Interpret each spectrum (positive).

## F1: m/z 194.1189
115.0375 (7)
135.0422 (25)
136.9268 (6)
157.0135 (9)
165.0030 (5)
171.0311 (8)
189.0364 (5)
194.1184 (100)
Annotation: Composition C11H16NO2+; not identified further. A better scan would help confirm this. Observed at 1.2 min.

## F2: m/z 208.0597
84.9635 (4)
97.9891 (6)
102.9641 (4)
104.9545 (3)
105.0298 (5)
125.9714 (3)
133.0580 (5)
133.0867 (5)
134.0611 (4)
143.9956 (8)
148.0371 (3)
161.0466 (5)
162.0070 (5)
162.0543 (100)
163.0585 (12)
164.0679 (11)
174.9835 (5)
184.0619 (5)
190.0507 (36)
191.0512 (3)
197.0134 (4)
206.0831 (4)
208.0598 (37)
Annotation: C10H10NO4+; most likely C10H9NO4 as [M+H]+. No structure assigned. A better scan would help confirm this. Observed at 1.5 min.
Peak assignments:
  134.0611 C8H8NO+ (loss of C2H2O3)
  162.0543 C9H8NO2+ (loss of CH2O2)
  190.0507 C10H8NO3+ (loss of H2O)
  208.0598 C10H10NO4+ precursor

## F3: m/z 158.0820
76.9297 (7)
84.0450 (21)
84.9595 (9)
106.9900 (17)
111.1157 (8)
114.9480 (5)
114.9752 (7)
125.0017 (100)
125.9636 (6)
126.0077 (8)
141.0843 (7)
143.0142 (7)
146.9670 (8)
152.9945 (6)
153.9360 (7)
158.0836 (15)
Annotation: Best ion formula, uncertain: C7H12NO3+. A better scan would help confirm this. Some main peaks are unassigned, so the spectrum may be mixed. Observed at 1.0 min.

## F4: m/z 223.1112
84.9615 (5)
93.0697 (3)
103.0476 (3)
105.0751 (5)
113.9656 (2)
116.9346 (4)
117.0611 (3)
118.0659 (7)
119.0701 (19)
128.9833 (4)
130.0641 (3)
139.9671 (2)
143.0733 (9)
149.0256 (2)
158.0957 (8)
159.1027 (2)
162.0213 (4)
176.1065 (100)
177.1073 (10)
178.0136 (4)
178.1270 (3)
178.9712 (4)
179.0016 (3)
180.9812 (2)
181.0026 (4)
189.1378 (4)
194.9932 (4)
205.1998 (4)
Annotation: Small ions: 119.0701 C5H11O3+. Observed at 0.7 min.

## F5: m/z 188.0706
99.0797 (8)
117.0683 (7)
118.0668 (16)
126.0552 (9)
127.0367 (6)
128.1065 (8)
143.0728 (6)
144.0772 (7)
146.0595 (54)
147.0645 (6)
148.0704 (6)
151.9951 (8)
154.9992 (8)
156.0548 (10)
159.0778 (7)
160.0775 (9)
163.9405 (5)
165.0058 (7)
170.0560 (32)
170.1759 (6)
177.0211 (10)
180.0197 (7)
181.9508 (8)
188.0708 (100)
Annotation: Composition C11H10NO2+; not identified further. Observed at 0.9 min.

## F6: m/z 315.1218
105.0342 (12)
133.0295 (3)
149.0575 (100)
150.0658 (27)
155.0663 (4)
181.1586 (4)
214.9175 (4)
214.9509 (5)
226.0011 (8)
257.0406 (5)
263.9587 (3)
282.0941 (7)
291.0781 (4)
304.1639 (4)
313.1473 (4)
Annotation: Best ion formula, uncertain: C18H19O5+. A better scan would help confirm this. Some main peaks are unassigned, so the spectrum may be mixed. Observed at 1.5 min.

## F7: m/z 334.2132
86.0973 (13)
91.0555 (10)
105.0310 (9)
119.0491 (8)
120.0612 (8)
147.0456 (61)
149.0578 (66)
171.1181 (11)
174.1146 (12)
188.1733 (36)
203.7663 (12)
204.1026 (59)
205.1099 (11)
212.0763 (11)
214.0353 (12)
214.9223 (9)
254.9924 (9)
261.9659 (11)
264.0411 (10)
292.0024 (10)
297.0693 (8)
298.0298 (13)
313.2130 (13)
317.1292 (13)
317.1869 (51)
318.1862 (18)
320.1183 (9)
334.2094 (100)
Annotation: Neutral losses: NH3 to 317.1869. Small ions: 171.1181 C13H15+, 91.0555 C7H7+, 86.0973 C5H12N+. Possible markers: 86.0973 (leucine or isoleucine immonium). Observed at 2.2 min.

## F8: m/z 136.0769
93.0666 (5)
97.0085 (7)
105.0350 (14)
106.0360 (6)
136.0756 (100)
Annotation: Best ion formula, uncertain: C8H10NO+. A better scan would help confirm this. Observed at 1.7 min.

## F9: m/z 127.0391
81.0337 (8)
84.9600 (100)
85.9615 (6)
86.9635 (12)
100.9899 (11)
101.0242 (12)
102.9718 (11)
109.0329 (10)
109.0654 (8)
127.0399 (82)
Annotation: Best ion formula, uncertain: C6H7O3+. Some main peaks are unassigned, so the spectrum may be mixed. Observed at 0.6 min.

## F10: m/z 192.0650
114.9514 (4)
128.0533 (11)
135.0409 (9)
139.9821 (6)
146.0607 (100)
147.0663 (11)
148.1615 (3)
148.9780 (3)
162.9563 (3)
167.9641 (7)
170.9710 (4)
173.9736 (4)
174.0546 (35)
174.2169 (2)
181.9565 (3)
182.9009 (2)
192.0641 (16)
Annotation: [M+H]+ of C10H9NO3; best candidate, uncertain: (2-oxo-2,3-dihydro-1H-indol-3-yl)acetic acid, O=C(O)CC1C(O)=Nc2ccccc21. A better scan would help confirm this. Observed at 2.2 min.
Possible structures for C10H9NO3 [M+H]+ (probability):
  57% (2-oxo-2,3-dihydro-1H-indol-3-yl)acetic acid, O=C(O)CC1C(O)=Nc2ccccc21
  4% 5-hydroxyindole-3-acetic acid, O=C(O)Cc1c[nH]c2ccc(O)cc12
  39% something else
Peak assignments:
  146.0607 C9H8NO+ (loss of CH2O2)
  174.0546 C10H8NO2+ (loss of H2O)
  192.0641 C10H10NO3+ precursor

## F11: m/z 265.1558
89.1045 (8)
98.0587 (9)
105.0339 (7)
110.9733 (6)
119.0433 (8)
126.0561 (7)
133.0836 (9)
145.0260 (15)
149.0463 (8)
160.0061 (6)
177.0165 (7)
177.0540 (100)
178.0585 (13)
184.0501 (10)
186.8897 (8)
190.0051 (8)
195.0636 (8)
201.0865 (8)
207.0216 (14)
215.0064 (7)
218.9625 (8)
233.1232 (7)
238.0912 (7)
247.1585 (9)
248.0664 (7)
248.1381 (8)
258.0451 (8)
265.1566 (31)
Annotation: C14H21N2O3+; most likely C14H20N2O3 as [M+H]+. No structure assigned. Observed at 1.9 min.
Possible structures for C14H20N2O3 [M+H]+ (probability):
  34% Feruloylputrescine, COc1cc(C=CC(=O)NCCCCN)ccc1O
  66% something else
Peak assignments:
  105.0339 C7H5O+ (loss of C7H16N2O2)
  126.0561 C6H8NO2+ (loss of C8H13NO)
  177.0540 C10H9O3+ (loss of C4H12N2)
  265.1566 C14H21N2O3+ precursor

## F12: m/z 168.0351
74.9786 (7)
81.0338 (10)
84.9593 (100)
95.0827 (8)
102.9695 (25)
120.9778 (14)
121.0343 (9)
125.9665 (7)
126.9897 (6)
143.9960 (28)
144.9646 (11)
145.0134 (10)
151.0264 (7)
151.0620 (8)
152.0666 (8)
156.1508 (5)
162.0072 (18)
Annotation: Reads as inorganic or metal-containing ion. Observed at 0.8 min.

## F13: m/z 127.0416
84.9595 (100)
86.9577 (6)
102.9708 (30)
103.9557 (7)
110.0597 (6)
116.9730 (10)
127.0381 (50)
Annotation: Reads as inorganic or metal-containing ion. Observed at 1.2 min.

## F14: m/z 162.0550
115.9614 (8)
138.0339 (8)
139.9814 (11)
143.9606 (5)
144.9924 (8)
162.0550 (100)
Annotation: Best ion formula, uncertain: C9H8NO2+. A better scan would help confirm this. Observed at 1.6 min.

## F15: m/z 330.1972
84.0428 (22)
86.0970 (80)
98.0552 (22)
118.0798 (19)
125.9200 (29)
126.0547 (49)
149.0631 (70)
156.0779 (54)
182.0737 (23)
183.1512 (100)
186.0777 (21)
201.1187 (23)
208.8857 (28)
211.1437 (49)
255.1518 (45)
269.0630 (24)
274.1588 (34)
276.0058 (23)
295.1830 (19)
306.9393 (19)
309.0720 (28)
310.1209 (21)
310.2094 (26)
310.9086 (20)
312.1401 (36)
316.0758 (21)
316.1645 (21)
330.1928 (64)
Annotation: Small ions: 86.0970 C5H12N+. Possible markers: 86.0970 (leucine or isoleucine immonium). Observed at 2.0 min.

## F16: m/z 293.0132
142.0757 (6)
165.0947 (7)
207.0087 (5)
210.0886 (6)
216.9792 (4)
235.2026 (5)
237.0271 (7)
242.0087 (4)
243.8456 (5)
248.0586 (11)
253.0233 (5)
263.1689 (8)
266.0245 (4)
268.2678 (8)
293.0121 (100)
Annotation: Best ion formula, uncertain: C9H10N4NaO2S2+. A better scan would help confirm this. Observed at 2.2 min.

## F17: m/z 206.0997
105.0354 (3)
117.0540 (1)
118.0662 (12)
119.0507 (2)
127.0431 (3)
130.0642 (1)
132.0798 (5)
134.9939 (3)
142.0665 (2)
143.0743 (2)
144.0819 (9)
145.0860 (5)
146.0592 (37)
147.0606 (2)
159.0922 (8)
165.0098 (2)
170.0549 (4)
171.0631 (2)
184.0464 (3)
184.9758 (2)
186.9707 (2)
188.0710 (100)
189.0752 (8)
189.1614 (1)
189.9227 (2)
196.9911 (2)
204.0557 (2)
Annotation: Small ions: 144.0819 C10H10N+, 118.0662 C8H8N+. Observed at 1.0 min.

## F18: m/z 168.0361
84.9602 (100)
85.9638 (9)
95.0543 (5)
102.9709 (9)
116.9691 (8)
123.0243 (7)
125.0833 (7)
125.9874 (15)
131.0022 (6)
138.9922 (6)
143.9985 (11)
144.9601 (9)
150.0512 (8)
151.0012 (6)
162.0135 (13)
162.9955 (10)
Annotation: Reads as inorganic or metal-containing ion. Observed at 1.4 min.

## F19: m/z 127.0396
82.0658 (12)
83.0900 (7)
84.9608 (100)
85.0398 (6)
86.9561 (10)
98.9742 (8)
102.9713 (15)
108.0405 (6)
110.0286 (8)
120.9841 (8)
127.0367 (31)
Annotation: Best ion formula, uncertain: C6H7O3+. A better scan would help confirm this. Some main peaks are unassigned, so the spectrum may be mixed. Observed at 1.1 min.

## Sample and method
Source: Homo sapiens
Acquired on: impact
Extract: ethanol-water (9:1)
Method: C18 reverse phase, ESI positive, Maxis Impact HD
Material: feces
Time: day 2
Clinical group: healthy
Data set: Malawi Legume Study
